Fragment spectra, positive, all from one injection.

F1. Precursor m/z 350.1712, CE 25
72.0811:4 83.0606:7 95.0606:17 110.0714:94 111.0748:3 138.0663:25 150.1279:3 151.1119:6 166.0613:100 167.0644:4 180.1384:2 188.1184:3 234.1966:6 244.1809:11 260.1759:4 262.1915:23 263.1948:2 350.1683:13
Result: Best ion formula, uncertain: C17H24N3O5+.
Peak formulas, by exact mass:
- m/z 83.0606 C4H7N2+
- m/z 95.0606 C5H7N2+
- m/z 110.0714 C5H8N3+
- m/z 138.0663 C6H8N3O+
- m/z 151.1119 C10H15O+
- m/z 166.0613 C7H8N3O2+
- m/z 234.1966 C14H24N3+
- m/z 244.1809 C15H22N3+
- m/z 262.1915 C15H24N3O+ loss of C2O4
- m/z 350.1683 C17H24N3O5+ precursor

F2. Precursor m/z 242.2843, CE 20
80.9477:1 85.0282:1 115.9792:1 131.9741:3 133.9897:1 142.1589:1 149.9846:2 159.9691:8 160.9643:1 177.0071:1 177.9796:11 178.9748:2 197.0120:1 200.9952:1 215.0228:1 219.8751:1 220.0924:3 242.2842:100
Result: Ion formula C16H36N+; adduct and structure open. A better scan would help confirm this.

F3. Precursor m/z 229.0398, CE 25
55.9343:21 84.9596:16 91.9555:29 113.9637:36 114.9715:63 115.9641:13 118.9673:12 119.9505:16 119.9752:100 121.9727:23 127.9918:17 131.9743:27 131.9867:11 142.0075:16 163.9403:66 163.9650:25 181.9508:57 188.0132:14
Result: Reads as inorganic or metal-containing ion.

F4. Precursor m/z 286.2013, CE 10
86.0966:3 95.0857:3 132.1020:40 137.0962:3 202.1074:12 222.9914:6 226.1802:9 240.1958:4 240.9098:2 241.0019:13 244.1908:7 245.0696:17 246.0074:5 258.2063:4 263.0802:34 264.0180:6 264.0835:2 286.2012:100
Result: Best ion formula, uncertain: C15H28NO4+.

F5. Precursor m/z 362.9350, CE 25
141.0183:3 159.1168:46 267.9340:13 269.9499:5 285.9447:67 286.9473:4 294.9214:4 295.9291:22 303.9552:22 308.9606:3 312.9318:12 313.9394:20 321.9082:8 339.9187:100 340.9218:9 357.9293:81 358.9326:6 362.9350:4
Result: Reads as inorganic or metal-containing ion.

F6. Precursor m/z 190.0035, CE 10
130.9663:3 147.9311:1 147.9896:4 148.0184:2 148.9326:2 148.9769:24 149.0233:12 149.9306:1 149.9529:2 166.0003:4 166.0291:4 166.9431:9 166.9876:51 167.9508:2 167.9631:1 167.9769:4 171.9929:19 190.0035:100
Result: Reads as inorganic or metal-containing ion.

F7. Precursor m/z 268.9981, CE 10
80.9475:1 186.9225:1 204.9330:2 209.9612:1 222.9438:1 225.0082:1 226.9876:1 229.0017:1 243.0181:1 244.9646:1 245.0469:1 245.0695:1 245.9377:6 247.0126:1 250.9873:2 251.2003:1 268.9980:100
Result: Reads as inorganic or metal-containing ion.

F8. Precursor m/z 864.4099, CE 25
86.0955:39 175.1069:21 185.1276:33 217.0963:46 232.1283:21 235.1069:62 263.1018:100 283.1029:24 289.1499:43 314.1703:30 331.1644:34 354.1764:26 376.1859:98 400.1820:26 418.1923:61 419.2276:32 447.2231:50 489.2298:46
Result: Best ion formula, uncertain: C38H58N9O14+.
Peak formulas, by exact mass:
- m/z 86.0955 C5H12N+
- m/z 175.1069 C7H15N2O3+
- m/z 185.1276 C9H17N2O2+
- m/z 217.0963 C12H13N2O2+
- m/z 232.1283 C9H18N3O4+
- m/z 235.1069 C12H15N2O3+
- m/z 263.1018 C13H15N2O4+
- m/z 289.1499 C11H21N4O5+
- m/z 314.1703 C14H24N3O5+
- m/z 331.1644 C18H23N2O4+
- m/z 376.1859 C19H26N3O5+
- m/z 419.2276 C20H35O9+
Possible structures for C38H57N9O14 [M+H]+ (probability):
- CC(C)CC(NC(=O)C(Cc1ccccc1)NC(=O)C(N)CC(=O)O)C(=O)NC(C)C(=O)NC(CCC(=O)O)C(=O)NCC(=O)NCC(=O)NCC(=O)NC(C(=O)O)C(C)C (in silico) (15%)
- other (85%)

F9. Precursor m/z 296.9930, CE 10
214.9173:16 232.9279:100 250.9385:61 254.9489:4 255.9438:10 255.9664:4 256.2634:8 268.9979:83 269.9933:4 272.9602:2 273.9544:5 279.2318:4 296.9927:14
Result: Reads as inorganic or metal-containing ion.

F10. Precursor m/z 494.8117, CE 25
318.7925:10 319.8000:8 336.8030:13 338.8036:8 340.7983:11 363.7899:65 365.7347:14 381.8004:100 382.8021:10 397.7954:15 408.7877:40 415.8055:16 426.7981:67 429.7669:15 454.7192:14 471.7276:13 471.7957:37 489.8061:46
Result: Reads as inorganic or metal-containing ion.

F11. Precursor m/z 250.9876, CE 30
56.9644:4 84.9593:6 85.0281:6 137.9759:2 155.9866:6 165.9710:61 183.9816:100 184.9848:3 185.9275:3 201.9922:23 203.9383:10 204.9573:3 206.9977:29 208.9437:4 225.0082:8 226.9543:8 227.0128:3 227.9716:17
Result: Reads as inorganic or metal-containing ion.

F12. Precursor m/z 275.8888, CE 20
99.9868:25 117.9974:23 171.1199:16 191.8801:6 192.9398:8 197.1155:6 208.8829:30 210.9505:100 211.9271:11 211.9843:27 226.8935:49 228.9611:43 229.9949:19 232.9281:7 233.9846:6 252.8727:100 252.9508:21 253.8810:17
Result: Reads as inorganic or metal-containing ion.

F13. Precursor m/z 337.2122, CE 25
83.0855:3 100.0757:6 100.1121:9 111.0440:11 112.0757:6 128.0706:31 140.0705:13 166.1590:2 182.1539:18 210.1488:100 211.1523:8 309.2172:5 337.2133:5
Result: Ion C18H29N2O4+, likely [M+H]+ of C18H28N2O4; structure open.
Peak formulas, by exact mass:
- m/z 100.0757 C5H10NO+
- m/z 100.1121 C6H14N+
- m/z 111.0440 C6H7O2+
- m/z 112.0757 C6H10NO+
- m/z 128.0706 C6H10NO2+
- m/z 140.0705 C7H10NO2+
- m/z 182.1539 C11H20NO+
- m/z 210.1488 C12H20NO2+
- m/z 309.2172 C17H29N2O3+ loss of CO
- m/z 337.2133 C18H29N2O4+ precursor

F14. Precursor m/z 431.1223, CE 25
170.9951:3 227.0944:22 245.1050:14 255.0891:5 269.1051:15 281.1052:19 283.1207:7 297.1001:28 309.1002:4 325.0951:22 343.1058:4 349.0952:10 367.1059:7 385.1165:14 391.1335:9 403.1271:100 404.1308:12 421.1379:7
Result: Reads as metal adduct ion. A better scan would help confirm this.

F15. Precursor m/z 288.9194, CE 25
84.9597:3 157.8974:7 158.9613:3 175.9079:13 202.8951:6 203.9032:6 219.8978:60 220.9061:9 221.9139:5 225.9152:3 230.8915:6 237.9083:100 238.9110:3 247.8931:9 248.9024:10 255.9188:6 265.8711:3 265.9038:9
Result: Reads as inorganic or metal-containing ion.

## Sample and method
Source given for the study: Homo sapiens
Title: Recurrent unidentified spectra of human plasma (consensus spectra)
